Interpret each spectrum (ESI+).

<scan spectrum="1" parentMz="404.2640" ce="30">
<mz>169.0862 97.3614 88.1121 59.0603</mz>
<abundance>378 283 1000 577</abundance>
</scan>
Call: Best ion formula, uncertain: C20H38NO7+. A better scan would help confirm this. Retention 6.9 min.
Peak formulas, by exact mass: 88.1121 C5H14N+ | 169.0862 C9H13O3+

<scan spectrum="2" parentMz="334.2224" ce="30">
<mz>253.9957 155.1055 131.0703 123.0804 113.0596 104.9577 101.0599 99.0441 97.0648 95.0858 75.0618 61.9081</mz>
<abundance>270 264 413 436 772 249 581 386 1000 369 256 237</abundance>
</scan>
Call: C16H32NO6+; most likely C16H28O6 as [M+NH4]+. No structure assigned. The spectrum may be mixed. Retention 6.9 min.
Peak formulas, by exact mass: 95.0858 C7H11+ | 97.0648 C6H9O+ | 99.0441 C5H7O2+ | 101.0599 C5H9O2+ | 113.0596 C6H9O2+ | 123.0804 C8H11O+ | 131.0703 C6H11O3+ | 155.1055 C9H15O2+

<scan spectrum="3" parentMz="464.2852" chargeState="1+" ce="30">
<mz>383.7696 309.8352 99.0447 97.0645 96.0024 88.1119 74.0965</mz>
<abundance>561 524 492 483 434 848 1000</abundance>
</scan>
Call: Best ion formula, uncertain: C22H42NO9+. This ion alone may not settle the call. Retention 6.9 min.
Peak formulas, by exact mass: 74.0965 C4H12N+ | 88.1119 C5H14N+ | 97.0645 C6H9O+ | 99.0447 C5H7O2+

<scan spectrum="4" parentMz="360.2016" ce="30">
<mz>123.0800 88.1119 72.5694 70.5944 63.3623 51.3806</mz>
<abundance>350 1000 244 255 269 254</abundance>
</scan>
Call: Composition C17H30NO7+; not identified further. This ion alone may not settle the call. The spectrum may be mixed. Retention 6.9 min.
Peak formulas, by exact mass: 88.1119 C5H14N+ | 123.0800 C8H11O+

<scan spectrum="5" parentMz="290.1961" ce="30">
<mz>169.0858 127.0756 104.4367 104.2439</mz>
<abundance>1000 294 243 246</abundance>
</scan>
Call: Best ion formula, uncertain: C14H28NO5+. A better scan would help confirm this. Some main peaks are unassigned, so the spectrum may be mixed. The spectrum may be mixed. Retention 6.9 min.

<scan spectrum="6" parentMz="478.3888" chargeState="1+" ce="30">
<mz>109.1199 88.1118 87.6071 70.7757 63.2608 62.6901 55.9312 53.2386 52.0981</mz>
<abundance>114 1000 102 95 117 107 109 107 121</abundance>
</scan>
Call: Best ion formula, uncertain: C29H52NO4+. The spectrum may be mixed. Retention 6.9 min.
Peak formulas, by exact mass: 88.1118 C5H14N+

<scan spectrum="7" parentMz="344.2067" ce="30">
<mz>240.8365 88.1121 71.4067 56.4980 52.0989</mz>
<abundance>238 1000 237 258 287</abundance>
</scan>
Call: Best ion formula, uncertain: C17H30NO6+. This ion alone may not settle the call. Some main peaks are unassigned, so the spectrum may be mixed. The spectrum may be mixed. Retention 6.9 min.

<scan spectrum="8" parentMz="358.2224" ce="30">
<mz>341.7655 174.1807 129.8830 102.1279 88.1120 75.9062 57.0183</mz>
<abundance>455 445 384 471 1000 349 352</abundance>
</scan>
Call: Best ion formula, uncertain: C18H32NO6+. A better scan would help confirm this. Some main peaks are unassigned, so the spectrum may be mixed. The spectrum may be mixed. Retention 6.9 min.

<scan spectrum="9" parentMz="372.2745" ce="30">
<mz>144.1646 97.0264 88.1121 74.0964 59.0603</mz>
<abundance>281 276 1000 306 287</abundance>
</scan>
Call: Best ion formula, uncertain: C20H38NO5+. A better scan would help confirm this. The spectrum may be mixed. Retention 6.9 min.
Peak formulas, by exact mass: 74.0964 C4H12N+ | 88.1121 C5H14N+

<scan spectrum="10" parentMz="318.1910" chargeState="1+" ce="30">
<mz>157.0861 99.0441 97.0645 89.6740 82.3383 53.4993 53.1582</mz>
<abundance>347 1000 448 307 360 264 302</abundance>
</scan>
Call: Composition C15H28NO6+; not identified further. Retention 6.9 min.
Peak formulas, by exact mass: 97.0645 C6H9O+ | 99.0441 C5H7O2+ | 157.0861 C8H13O3+

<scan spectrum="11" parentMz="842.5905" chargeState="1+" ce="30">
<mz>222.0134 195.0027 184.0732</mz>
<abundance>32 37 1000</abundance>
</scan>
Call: Best ion formula, uncertain: C46H85NO10P+. Retention 6.9 min.
Peak formulas, by exact mass: 184.0732 C5H15NO4P+

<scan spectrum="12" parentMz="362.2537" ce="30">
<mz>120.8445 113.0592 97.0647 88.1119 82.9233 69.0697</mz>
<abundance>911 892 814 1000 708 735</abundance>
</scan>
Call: Composition C18H36NO6+; not identified further. A better scan would help confirm this. The spectrum may be mixed. Retention 6.9 min.
Peak formulas, by exact mass: 69.0697 C5H9+ | 88.1119 C5H14N+ | 97.0647 C6H9O+ | 113.0592 C6H9O2+

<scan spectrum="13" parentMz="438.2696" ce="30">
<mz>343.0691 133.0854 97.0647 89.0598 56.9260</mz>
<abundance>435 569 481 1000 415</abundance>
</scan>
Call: Best ion formula, uncertain: C20H40NO9+. The call may need more than this one scan. The spectrum may be mixed. Retention 6.9 min.
Peak formulas, by exact mass: 89.0598 C4H9O2+ | 97.0647 C6H9O+ | 133.0854 C6H13O3+

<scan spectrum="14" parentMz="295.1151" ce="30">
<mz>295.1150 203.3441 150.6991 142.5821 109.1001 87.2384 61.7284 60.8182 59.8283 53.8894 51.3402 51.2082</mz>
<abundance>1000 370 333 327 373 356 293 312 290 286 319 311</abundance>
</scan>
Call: Composition C13H20NaO6+; not identified further. This ion alone may not settle the call. Some main peaks are unassigned, so the spectrum may be mixed. The spectrum may be mixed. Retention 7.0 min.

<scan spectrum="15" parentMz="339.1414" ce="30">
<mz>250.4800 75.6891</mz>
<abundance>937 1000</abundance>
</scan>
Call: Composition C15H24NaO7+; not identified further. This ion alone may not settle the call. The spectrum may be mixed. Retention 7.0 min.

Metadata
Sample origin: Caenorhabditis elegans
MS platform: Thermo Orbitrap ID-X Tribrid
This injection: material: whole worms (day 1 adults); medium: NGM plates with OP50, 51 mM NaCl; genotype: osm-8(dr170) mutant; time: day 1 adult; method: positive mode lipidomics, C18; sample source: C.Elegans tissue
Dataset: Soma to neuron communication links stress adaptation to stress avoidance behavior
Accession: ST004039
